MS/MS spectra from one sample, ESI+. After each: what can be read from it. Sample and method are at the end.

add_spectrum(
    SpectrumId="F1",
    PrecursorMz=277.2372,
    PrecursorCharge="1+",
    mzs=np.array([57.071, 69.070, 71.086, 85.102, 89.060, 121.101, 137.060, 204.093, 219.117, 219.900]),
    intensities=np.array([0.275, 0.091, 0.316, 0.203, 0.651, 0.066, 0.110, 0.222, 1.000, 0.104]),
    label=["C4H9+", "C5H9+", "C5H11+", "C6H13+", "", "C9H13+", "", "", "", ""]
)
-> Likely formula C15H32O4 ([M+H]+, ion C15H33O4+). Estimated probability 0.82. RT = 573 s

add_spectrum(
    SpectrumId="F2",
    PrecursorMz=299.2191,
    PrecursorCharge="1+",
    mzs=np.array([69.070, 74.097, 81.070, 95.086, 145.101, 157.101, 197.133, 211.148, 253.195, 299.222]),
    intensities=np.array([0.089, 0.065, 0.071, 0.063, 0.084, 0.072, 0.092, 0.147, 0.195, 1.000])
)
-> Fragments with one fitting formula: 95.086 C7H11+. No formula scored well. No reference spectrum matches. RT = 574 s

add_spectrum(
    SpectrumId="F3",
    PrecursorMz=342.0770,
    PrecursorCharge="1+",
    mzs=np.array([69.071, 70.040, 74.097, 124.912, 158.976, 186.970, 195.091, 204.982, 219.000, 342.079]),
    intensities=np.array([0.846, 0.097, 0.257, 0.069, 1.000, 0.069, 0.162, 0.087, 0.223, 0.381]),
    label=["C5H9+", "", "C4H12N+", "", "C7H5Cl2+", "", "C13H11N2+", "C8H7Cl2O2+", "", "C15H18Cl2N3O2+ (precursor)"]
)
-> [M+H]+ of C15H17Cl2N3O2, probably Propiconazole, CCCC1COC(Cn2cncn2)(c2ccc(Cl)cc2Cl)O1. Estimated probability 0.82. RT = 575 s.
Ranked candidates for C15H17Cl2N3O2 [M+H]+: Propiconazole, CCCC1COC(Cn2cncn2)(c2ccc(Cl)cc2Cl)O1 0.82 | not listed 0.18

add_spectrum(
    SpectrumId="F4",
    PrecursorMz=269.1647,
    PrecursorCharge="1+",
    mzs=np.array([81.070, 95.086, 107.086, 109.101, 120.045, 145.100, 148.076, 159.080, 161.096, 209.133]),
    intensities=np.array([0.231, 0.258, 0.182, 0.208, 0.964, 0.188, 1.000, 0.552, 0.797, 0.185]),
    label=["C6H9+", "C7H11+", "C8H11+", "C8H13+", "C7H6NO+", "", "C9H10NO+", "C11H11O+", "C11H13O+", "C16H17+ loss of CH4N2O"]
)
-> Likely formula C17H20N2O ([M+H]+, ion C17H21N2O+). Estimated probability 0.83. RT = 578 s.
Ranked candidates for C17H20N2O [M+H]+: 1,3-diethyldiphenylurea, CCN(C(=O)N(CC)c1ccccc1)c1ccccc1 0.24 | 4-tert-butyl-N-(pyridin-3-ylmethyl)benzamide, CC(C)(C)c1ccc(C(=O)NCc2cccnc2)cc1 0.04 | not listed 0.72

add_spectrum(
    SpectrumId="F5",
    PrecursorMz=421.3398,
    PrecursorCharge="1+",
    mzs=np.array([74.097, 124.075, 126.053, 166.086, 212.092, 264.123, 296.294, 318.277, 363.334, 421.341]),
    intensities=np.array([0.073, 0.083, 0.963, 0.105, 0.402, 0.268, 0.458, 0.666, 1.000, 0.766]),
    label=["C4H12N+", "C7H10NO+", "C4H9NNaO2+", "C9H12NO2+", "", "", "", "C19H37NNaO+", "C21H44N2NaO+ loss of C2H2O2", "C23H46N2NaO3+ (precursor)"]
)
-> [M+Na]+ of C23H46N2O3; probably pendecamaine, CCCCCCCCCCCCCCCC(=O)NCCC[N+](C)(C)CC(=O)[O-] or a near isomer. Estimated probability 0.75. RT = 579 s.
Ranked candidates for C23H46N2O3 [M+Na]+: pendecamaine, CCCCCCCCCCCCCCCC(=O)NCCC[N+](C)(C)CC(=O)[O-] 0.75 | not listed 0.25

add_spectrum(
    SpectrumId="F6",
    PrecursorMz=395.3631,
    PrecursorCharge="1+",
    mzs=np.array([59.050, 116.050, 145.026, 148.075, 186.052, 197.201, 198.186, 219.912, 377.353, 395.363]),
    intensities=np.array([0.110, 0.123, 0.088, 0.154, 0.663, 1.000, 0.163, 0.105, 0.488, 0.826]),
    label=["C3H7O+", "C8H6N+", "", "C9H10NO+", "", "C12H25N2+", "C12H24NO+", "", "C24H45N2O+ loss of H2O", "C24H47N2O2+ (precursor)"]
)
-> Ion formula probably C24H47N2O2+. Estimated probability 0.79. RT = 581 s

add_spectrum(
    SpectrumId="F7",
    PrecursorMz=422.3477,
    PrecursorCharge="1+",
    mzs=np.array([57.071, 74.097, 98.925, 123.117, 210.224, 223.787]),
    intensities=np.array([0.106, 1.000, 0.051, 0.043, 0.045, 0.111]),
    label=["C4H9+", "C4H12N+", "", "C9H15+", "", ""]
)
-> Ion formula probably C22H48NO6+. Estimated probability 0.51. RT = 585 s

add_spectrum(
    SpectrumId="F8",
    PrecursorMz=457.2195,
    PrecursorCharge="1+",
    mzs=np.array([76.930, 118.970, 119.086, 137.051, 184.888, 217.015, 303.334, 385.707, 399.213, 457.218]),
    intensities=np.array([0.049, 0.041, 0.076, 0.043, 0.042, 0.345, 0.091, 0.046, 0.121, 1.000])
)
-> Ion formula probably C24H34NaO7+. A better scan would help confirm this. RT = 586 s

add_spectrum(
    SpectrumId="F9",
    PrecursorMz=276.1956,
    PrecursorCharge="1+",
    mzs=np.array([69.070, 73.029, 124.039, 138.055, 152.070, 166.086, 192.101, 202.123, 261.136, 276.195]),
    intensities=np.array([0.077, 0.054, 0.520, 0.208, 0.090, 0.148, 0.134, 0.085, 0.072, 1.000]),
    label=["C5H9+", "C3H5O2+", "C6H6NO2+", "C7H8NO2+", "C8H10NO2+", "C9H12NO2+", "C11H14NO2+ loss of C6H12", "C13H16NO+ loss of C4H10O", "", "C17H26NO2+ (precursor)"]
)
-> Likely formula C17H25NO2 ([M+H]+, ion C17H26NO2+). Estimated probability 0.89. RT = 586 s.
Ranked candidates for C17H25NO2 [M+H]+: CCC1Oc2cc[nH]c(=O)c2C2C(C)CC(C)CC12C 0.20 | CC1CC(C)C2c3c(ccn(O)c3=O)CC(C)C2(C)C1 0.09 | not listed 0.71

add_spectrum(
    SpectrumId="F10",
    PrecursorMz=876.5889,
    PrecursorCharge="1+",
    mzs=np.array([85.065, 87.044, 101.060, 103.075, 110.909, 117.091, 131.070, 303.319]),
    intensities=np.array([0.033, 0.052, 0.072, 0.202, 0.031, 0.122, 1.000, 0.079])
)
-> Fragments with one fitting formula: 131.070 C6H11O3+, 117.091 C6H13O2+, 103.075 C5H11O2+, 101.060 C5H9O2+, 87.044 C4H7O2+. No formula scored well. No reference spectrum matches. RT = 587 s

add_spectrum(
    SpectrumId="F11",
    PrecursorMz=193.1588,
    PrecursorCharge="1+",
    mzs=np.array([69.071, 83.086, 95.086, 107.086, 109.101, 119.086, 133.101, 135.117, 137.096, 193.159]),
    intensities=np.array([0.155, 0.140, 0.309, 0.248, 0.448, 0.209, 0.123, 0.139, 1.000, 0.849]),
    label=["C5H9+", "C6H11+", "C7H11+ loss of C6H10O", "C8H11+ loss of C5H10O", "C8H13+ loss of C5H8O", "C9H11+ loss of C4H10O", "C10H13+ loss of C3H8O", "C10H15+ loss of C3H6O", "C9H13O+ loss of C4H8", "C13H21O+ (precursor)"]
)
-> Likely formula C13H20O ([M+H]+, ion C13H21O+). Estimated probability 0.80. RT = 588 s.
Ranked candidates for C13H20O [M+H]+: beta-ionone, CC(=O)C=CC1=C(C)CCCC1(C)C 0.29 | 2-methyl-3-(2,6,6-trimethylcyclohex-2-en-1-yl)prop-2-enal, CC(C=O)=CC1C(C)=CCCC1(C)C 0.04 | 3a,6-dimethyl-6a-propan-2-yl-3,4-dihydro-1H-pentalen-2-one, CC1=CCC2(C)CC(=O)CC12C(C)C 0.04 | CC(C)=C1CCC2(C)CC(=O)CC12C 0.03 | not listed 0.60

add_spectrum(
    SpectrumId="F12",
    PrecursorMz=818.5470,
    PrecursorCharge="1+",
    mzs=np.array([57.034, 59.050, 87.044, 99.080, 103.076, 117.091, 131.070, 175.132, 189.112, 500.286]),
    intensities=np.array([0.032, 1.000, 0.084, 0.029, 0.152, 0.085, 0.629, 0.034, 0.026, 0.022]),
    label=["", "C3H7O+", "C4H7O2+", "", "C5H11O2+", "C6H13O2+", "C6H11O3+", "", "", ""]
)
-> Ion formula probably C39H80NO16+. Estimated probability 0.58. RT = 588 s

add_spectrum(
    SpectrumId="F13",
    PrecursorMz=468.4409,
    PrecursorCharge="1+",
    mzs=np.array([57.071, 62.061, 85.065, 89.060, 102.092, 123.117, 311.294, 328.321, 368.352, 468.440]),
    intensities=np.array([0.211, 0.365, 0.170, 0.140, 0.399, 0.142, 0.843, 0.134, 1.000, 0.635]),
    label=["C4H9+", "C2H8NO+", "C5H9O+", "", "C5H12NO+", "C9H15+", "C20H39O2+", "C20H42NO2+", "C23H46NO2+", "C29H58NO3+ (precursor)"]
)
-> [M+H]+ of C29H57NO3; probably CCCCCCCCCCCCCCCCCC(=O)OCCN1C(C)(C)CC(O)CC1(C)C or a near isomer. Estimated probability 0.71. RT = 594 s.
Ranked candidates for C29H57NO3 [M+H]+: CCCCCCCCCCCCCCCCCC(=O)OCCN1C(C)(C)CC(O)CC1(C)C 0.71 | not listed 0.29

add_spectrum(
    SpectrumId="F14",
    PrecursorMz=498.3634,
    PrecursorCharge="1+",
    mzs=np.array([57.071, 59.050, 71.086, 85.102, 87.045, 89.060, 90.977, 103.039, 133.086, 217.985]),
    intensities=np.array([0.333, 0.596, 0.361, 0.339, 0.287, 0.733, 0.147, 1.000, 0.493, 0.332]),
    label=["C4H9+", "C3H7O+", "C5H11+", "C6H13+", "C4H7O2+", "C4H9O2+", "", "C4H7O3+", "C6H13O3+", ""]
)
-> [M+NH4]+ of C24H48O9; a weak lead is CCCCCCCCCCOCCOCCOCCOCCOCCOCCOCC(=O)O or something close to it. Estimated probability 0.58. RT = 595 s.
Ranked candidates for C24H48O9 [M+NH4]+: CCCCCCCCCCOCCOCCOCCOCCOCCOCCOCC(=O)O 0.58 | not listed 0.42

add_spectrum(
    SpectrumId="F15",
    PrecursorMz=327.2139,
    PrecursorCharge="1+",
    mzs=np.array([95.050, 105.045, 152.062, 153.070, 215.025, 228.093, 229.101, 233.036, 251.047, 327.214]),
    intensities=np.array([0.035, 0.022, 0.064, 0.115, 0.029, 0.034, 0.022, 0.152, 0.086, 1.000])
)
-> Ion formula C16H32NaO5+; adduct and structure open. Another ion of the same compound would help confirm this. RT = 596 s

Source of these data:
Source given for the study: environmental samples
Acquired on: Q Exactive HF
Preparation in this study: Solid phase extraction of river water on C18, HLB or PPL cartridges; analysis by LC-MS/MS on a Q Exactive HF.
Material: river water dissolved organic matter
Extract: HLB solid phase extraction
Dataset: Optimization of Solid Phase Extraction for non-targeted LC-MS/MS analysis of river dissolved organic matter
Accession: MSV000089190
